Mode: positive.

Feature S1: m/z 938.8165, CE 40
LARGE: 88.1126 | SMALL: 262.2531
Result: Best ion formula, uncertain: C60H108NO6+. Confidence 0.89. It comes off at 934 s.

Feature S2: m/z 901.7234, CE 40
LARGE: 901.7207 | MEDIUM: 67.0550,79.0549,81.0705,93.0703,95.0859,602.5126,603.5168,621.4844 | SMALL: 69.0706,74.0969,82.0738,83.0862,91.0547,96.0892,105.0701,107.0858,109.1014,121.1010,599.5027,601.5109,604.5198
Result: Small ions: 121.1010 C9H13+, 109.1014 C8H13+, 107.0858 C8H11+, 105.0701 C8H9+, 95.0859 C7H11+, 93.0703 C7H9+, 91.0547 C7H7+, 83.0862 C6H11+, 81.0705 C6H9+, 79.0549 C6H7+, 74.0969 C4H12N+, 69.0706 C5H9+, 67.0550 C5H7+. It comes off at 936 s.

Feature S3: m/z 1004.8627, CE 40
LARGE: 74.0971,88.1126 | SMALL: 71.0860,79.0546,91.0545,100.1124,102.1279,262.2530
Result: Best ion formula, uncertain: C65H114NO6+. Likely class: Glycerolipids. Confidence 0.82. It comes off at 946 s.

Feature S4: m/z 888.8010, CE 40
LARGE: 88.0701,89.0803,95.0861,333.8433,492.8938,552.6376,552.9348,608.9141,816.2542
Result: Best ion formula, uncertain: C56H106NO6+. Much of the strong signal is not assigned to this ion. It comes off at 948 s.

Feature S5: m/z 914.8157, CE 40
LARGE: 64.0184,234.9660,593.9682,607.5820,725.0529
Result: Best ion formula, uncertain: C58H108NO6+. Much of the strong signal is not assigned to this ion. It comes off at 950 s.

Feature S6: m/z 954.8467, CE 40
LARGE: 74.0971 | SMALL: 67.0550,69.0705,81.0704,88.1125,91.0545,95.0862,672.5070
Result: Best ion formula, uncertain: C61H112NO6+. This spectrum alone may not be enough to confirm it. Confidence 0.61. It comes off at 954 s.

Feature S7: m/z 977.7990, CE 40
LARGE: 69.0706 [C5H9+],79.0548 [C6H7+],81.0704 [C6H9+],91.0547 [C7H7+],93.0703 [C7H9+],95.0859 [C7H11+],105.0702 [C8H9+],109.1014 [C8H13+],630.5528 [C43H75K+•],631.5558,632.5596,679.5563,680.5627 | MEDIUM: 68.0583,82.0738,83.0861 [C6H11+],92.0580,96.0892,107.0858 [C8H11+],131.0854 [C10H11+],649.5081,650.5129
Result: Best ion formula, uncertain: C61H110KO6+. This ion alone may not settle the call. Confidence 0.64. The spectrum may be mixed. It comes off at 956 s.

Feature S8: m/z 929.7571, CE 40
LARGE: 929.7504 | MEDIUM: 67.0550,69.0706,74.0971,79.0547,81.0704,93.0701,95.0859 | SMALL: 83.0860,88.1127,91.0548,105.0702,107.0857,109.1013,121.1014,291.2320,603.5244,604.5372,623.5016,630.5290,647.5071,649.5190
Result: Small ions: 121.1014 C9H13+, 109.1013 C8H13+, 107.0857 C8H11+, 105.0702 C8H9+, 95.0859 C7H11+, 93.0701 C7H9+, 91.0548 C7H7+, 88.1127 C5H14N+, 83.0860 C6H11+, 81.0704 C6H9+, 79.0547 C6H7+, 74.0971 C4H12N+, 69.0706 C5H9+, 67.0550 C5H7+. It comes off at 956 s.

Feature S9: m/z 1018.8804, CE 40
LARGE: 102.0916,311.2933,368.3513 [C23H46NO2+],369.3546 [C27H45+],1018.8790 [C66H116NO6+ precursor] | MEDIUM: 81.0704 [C6H9+],84.0813,88.1126,95.0861 [C7H11+],103.0949,123.1168 [C9H15+],128.1068,312.2965 | SMALL: 71.0862 [C5H11+],74.0972,79.0549 [C6H7+],82.0739,83.0862,109.1018,124.1203,394.3661,395.3729
Result: Best ion formula, uncertain: C66H116NO6+. A better scan would help confirm this. Confidence 0.82. It comes off at 960 s.

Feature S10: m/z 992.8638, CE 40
LARGE: 81.0704 [C6H9+],91.0547 [C7H7+],95.0860 [C7H11+],102.1281 | MEDIUM: 69.0705 [C5H9+],79.0550 [C6H7+],82.0737,83.0859 [C6H11+],85.1017 [C6H13+],88.1125,93.0704 [C7H9+],105.0702 [C8H9+],107.0859 [C8H11+],119.0857 [C9H11+],121.1013 [C9H13+],131.0854 [C10H11+],145.1010 [C11H13+],644.5685,645.5706 [C41H75NO4+•],650.5193 [C42H68NO4+],651.5233 [C42H69NO4+•],695.5875 [C45H77NO4+•]
Result: Best ion formula, uncertain: C64H114NO6+. Confidence 0.76. It comes off at 971 s.

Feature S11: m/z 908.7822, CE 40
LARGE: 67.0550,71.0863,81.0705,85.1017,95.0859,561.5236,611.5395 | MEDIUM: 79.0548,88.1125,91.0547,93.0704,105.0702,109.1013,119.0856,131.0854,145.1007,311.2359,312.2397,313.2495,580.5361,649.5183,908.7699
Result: Small ions: 145.1007 C11H13+, 131.0854 C10H11+, 119.0856 C9H11+, 109.1013 C8H13+, 105.0702 C8H9+, 95.0859 C7H11+, 93.0704 C7H9+, 91.0547 C7H7+, 88.1125 C5H14N+, 85.1017 C6H13+, 81.0705 C6H9+, 79.0548 C6H7+, 71.0863 C5H11+, 67.0550 C5H7+. The spectrum may be mixed. It comes off at 971 s.

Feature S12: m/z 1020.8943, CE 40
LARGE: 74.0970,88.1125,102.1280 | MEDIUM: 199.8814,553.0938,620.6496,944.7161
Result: Small ions: 102.1280 C6H16N+, 88.1125 C5H14N+, 74.0970 C4H12N+. It comes off at 976 s.

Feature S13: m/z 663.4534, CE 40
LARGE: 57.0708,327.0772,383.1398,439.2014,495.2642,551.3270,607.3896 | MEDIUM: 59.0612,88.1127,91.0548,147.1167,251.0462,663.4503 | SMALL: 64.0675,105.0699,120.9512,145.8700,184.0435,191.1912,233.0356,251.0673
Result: Small ions: 147.1167 C11H15+, 91.0548 C7H7+, 88.1127 C5H14N+, 59.0612 C2H7N2+, 57.0708 C4H9+. It comes off at 979 s.

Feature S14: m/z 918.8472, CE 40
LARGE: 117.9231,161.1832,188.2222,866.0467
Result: Best ion formula, uncertain: C58H112NO6+. Much of the strong signal is not assigned to this ion. It comes off at 982 s.

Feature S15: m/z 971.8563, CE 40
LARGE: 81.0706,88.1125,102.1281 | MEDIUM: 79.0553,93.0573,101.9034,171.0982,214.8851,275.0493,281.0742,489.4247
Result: Small ions: 102.1281 C6H16N+, 88.1125 C5H14N+, 81.0706 C6H9+, 79.0553 C6H7+. The spectrum may be mixed. It comes off at 988 s.

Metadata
Source: Mus musculus
Mass spectrometer: Thermo Q Exactive Plus Orbitrap
Study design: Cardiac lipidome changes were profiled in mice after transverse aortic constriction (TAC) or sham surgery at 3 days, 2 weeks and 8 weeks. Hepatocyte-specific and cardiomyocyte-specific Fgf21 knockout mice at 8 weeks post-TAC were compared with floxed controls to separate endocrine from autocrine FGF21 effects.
Material: heart
Genotype: Fgf21 floxed control (wild type)
Method: positive ion mode, reversed phase C18
Time: 2 weeks post-surgery
Treatment: sham surgery (control)
Data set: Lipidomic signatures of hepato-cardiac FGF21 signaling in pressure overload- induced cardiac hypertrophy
